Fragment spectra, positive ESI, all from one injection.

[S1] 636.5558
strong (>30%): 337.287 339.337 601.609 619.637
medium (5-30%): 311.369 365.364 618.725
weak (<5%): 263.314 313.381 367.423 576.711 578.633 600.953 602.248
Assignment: Ion formula C39H74NO5+; adduct and structure open. A better scan would help confirm this. Much of the strong signal is not assigned to this ion. Retention 59.8 min.

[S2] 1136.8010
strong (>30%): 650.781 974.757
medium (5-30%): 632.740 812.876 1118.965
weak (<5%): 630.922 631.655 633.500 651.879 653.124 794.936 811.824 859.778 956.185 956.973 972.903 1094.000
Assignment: Best ion formula, uncertain: C60H114NO18+. A better scan would help confirm this. Retention 60.0 min.

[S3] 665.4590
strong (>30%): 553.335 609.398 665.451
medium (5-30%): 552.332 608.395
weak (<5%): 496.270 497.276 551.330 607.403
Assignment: Best ion formula, uncertain: C42H64O4P+. The selected precursor is its M+2 isotope peak. Retention 60.0 min.

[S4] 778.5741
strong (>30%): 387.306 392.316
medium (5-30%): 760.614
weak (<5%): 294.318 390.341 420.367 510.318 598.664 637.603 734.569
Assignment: Best ion formula, uncertain: C45H81NO7P+. Confidence 0.61. Retention 60.1 min.
Annotated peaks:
- 387.306: C29H39+
- 392.316: C24H42NO3+

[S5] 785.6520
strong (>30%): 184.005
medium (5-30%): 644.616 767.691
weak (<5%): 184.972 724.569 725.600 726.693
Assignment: Best ion formula, uncertain: C45H90N2O6P+. Retention 60.1 min.

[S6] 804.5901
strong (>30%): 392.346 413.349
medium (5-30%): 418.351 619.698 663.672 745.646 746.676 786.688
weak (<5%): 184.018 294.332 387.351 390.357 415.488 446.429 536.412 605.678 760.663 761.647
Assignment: Best ion formula, uncertain: C47H83NO7P+. Retention 60.2 min.

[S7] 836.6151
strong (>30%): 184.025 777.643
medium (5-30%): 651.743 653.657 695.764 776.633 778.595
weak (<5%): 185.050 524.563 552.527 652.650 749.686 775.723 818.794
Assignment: Probably PC 40:5, C48H86NO8P, as [M+H]+. Confidence 0.77. Retention 60.2 min.
Annotated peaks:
- 184.025: C7H6NO5+
- 653.657: C46H85O+

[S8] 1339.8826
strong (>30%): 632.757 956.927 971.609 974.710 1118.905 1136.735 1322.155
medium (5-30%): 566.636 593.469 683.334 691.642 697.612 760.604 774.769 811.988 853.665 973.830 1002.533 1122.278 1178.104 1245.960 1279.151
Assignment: Best ion formula, uncertain: C68H127N2O23+. This ion alone may not settle the call. Confidence 0.66. Retention 60.5 min.
Annotated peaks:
- 971.609: C43H91N2O21+
- 1002.533: C45H82N2O22+•
- 1136.735: C58H106NO20+

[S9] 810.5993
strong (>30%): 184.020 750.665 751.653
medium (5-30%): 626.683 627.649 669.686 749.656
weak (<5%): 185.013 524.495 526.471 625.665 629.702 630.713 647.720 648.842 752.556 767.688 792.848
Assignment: Best ion formula, uncertain: C46H85NO8P+. Much of the strong signal is not assigned to this ion. Retention 60.5 min.

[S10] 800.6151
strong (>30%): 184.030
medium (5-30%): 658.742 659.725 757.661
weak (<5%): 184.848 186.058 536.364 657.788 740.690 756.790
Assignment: Best ion formula, uncertain: C45H87NO8P+. Likely class: Glycerophospholipids. Confidence 0.74. Retention 60.6 min.

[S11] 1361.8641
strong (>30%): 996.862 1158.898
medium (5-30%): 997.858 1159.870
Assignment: Tentatively CCCCCCCCCCCCCC=CC(O)C(COC1OC(CO)C(OC2OC(CO)C(OC3OC(CO)C(O)C(O)C3NC(C)=O)C(OC3OC(CO)C(O)C(O)C3O)C2O)C(O)C1O)NC(=O)CCCCCCCCCCCCCCCCCCCCCCC or a related isomer (C68H126N2O23, [M+Na]+). A better scan would help confirm this. Confidence 0.51. Retention 60.6 min.

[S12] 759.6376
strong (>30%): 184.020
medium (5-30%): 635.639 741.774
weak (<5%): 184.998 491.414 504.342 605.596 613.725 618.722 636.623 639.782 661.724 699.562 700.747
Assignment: Best ion formula, uncertain: C43H88N2O6P+. A better scan would help confirm this. Retention 60.8 min.

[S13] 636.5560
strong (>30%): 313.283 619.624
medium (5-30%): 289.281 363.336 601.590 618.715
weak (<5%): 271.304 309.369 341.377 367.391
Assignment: Ion formula C39H74NO5+; adduct and structure open. A better scan would help confirm this. Much of the strong signal is not assigned to this ion. Retention 60.8 min.

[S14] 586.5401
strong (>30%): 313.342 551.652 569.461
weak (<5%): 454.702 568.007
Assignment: Best ion formula, uncertain: C35H72NO5+. A better scan would help confirm this. Much of the strong signal is not assigned to this ion. Retention 60.9 min.

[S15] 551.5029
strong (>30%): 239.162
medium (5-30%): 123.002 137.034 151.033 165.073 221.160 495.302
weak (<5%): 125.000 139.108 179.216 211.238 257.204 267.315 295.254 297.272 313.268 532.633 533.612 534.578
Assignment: Ion formula C35H67O4+; adduct and structure open. A better scan would help confirm this. Retention 60.9 min.

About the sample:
Sample origin: Homo sapiens
MS platform: LTQ Orbitrap Velos
Study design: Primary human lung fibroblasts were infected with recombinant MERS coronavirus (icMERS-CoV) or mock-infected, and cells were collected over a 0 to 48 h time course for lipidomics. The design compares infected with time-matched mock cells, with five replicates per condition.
Time: 48 h
Treatment: mock infection (no virus)
Material: primary lung fibroblasts
Method: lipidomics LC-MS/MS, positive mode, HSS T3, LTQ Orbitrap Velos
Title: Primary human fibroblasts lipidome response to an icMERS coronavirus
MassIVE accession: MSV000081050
